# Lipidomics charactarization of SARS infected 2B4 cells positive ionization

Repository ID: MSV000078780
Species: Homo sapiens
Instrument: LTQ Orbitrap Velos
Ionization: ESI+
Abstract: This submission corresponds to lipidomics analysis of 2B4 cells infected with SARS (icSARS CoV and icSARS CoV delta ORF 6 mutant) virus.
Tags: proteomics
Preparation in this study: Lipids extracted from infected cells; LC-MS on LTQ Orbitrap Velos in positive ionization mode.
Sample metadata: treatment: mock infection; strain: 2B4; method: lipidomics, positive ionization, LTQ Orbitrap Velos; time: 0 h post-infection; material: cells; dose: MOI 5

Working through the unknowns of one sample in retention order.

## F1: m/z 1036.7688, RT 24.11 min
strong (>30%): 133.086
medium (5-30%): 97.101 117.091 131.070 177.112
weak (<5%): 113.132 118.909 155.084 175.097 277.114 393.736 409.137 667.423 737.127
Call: Ion C52H110NO18+, likely [M+NH4]+ of C52H106O18; structure open. Estimated probability 0.77.
Structure candidates for C52H106O18 [M+NH4]+, most likely first: CCCCCCCCCCCCCCCCCCOCCOCCOCCOCCOCCOCCOCCOCCOCCOCCOCCOCCOCCOCCOCCOCCOCCO: 0.48; something else: 0.52
Assigned peaks: 177.112 C8H17O4+; 133.086 C6H13O3+; 131.070 C6H11O3+; 117.091 C6H13O2+; 97.101 C7H13+

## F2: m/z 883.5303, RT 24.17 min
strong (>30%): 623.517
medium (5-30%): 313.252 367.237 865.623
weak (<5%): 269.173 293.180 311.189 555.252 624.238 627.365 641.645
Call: Likely the lipid PI 38:6 (C47H79O13P, [M+H]+). This scan alone may not settle the call. Estimated probability 0.90.
Assigned peaks: 313.252 C22H33O+

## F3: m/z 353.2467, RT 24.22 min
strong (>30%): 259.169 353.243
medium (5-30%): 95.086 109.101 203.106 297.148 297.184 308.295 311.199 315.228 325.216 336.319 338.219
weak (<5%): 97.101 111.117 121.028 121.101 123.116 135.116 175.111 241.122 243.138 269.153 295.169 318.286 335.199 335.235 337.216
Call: Ranked ion formulas (unconfirmed): C24H33O2+, score 0.81. Under C24H33O2+: main product ions: 325.216 C22H29O2+, 311.199 C21H27O2+, 297.184 C20H25O2+, 269.153 C18H21O2+, 259.169 C17H23O2+, 241.122 C16H17O2+, 203.106 C13H15O2+, 123.116 C9H15+, 121.101 C9H13+, 121.028 C7H5O2+, 109.101 C8H13+, 97.101 C7H13+, 95.086 C7H11+. Mass differences fit C4H8 to 297.184.

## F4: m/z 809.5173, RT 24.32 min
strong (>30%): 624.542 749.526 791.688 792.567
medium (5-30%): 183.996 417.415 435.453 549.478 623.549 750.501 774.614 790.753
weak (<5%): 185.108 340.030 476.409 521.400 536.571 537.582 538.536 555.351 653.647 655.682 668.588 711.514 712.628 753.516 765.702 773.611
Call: Ion formula probably C41H78O13P+. This scan alone may not settle the call.

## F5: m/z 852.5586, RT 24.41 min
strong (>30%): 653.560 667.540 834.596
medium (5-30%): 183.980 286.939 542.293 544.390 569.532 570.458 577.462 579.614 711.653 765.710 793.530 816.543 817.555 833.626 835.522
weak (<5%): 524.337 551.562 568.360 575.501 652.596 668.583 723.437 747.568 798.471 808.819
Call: Ion formula probably C43H83NO13P+. This scan alone may not settle the call. Estimated probability 0.72.
Assigned peaks: 667.540 C40H76O5P+; 653.560 C40H78O4P+; 577.462 C35H64NO3P+•

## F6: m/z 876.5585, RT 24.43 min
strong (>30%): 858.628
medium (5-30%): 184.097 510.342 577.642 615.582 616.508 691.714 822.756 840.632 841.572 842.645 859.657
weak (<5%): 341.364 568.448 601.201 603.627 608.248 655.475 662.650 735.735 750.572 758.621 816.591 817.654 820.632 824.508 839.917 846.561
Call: Ion formula probably C45H83NO13P+. Much of the strong signal is not assigned to this ion.

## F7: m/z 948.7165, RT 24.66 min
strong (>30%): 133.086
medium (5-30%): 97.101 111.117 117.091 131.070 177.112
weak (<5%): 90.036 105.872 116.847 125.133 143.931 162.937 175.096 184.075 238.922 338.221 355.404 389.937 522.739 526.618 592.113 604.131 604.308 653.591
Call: [M+NH4]+ of C48H98O16; a weak lead is CCCCCCCCCCCCCCCCCCOCCOCCOCCOCCOCCOCCOCCOCCOCCOCCOCCOCCOCCOCCOCCO or something close to it. Class: Organooxygen compounds. Estimated probability 0.61.
Structure candidates for C48H98O16 [M+NH4]+, most likely first: CCCCCCCCCCCCCCCCCCOCCOCCOCCOCCOCCOCCOCCOCCOCCOCCOCCOCCOCCOCCOCCO: 0.61; something else: 0.39
Assigned peaks: 177.112 C8H17O4+; 133.086 C6H13O3+; 131.070 C6H11O3+; 117.091 C6H13O2+; 111.117 C8H15+; 97.101 C7H13+

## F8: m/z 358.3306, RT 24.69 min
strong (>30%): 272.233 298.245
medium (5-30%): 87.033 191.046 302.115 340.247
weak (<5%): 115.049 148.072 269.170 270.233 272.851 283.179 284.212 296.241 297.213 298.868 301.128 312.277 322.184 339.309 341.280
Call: Ion formula probably C21H44NO3+. Much of the strong signal is not assigned to this ion.

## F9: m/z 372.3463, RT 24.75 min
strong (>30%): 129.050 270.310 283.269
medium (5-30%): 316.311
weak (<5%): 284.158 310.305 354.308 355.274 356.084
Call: Ion formula probably C22H46NO3+.

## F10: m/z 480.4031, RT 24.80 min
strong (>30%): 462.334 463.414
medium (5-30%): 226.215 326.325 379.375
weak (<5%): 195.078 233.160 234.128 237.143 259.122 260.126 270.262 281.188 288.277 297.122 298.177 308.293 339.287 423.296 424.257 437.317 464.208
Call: Ion formula probably C29H54NO4+. This scan alone may not settle the call. Much of the strong signal is not assigned to this ion.

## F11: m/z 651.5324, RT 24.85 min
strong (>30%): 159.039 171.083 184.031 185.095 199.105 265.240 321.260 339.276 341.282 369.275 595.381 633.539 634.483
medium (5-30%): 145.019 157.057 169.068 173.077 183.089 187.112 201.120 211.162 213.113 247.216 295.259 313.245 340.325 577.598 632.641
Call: Ion formula probably C43H71O4+. This scan alone may not settle the call. Much of the strong signal is not assigned to this ion.

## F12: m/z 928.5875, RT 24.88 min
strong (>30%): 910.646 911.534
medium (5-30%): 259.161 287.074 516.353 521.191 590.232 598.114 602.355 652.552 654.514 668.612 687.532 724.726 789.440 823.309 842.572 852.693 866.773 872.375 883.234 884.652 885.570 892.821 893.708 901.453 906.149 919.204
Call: Ion formula probably C49H87NO13P+. This scan alone may not settle the call. Much of the strong signal is not assigned to this ion.

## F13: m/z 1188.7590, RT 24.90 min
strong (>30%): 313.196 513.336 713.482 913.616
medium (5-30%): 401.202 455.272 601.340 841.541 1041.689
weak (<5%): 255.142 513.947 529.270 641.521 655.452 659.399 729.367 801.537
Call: Ion formula probably C63H106N5O16+. This scan alone may not settle the call. Estimated probability 0.73.
Assigned peaks: 313.196 C12H29N2O7+

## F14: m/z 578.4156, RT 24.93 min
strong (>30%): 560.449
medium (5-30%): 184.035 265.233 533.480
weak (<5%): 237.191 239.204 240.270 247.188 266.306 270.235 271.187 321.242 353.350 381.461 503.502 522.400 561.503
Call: Ion formula probably C30H61NO7P+. This scan alone may not settle the call. Much of the strong signal is not assigned to this ion.

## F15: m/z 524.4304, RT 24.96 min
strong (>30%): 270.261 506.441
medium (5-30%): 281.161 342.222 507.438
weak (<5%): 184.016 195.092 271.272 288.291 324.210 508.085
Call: Ion formula probably C31H58NO5+. This scan alone may not settle the call. Much of the strong signal is not assigned to this ion.
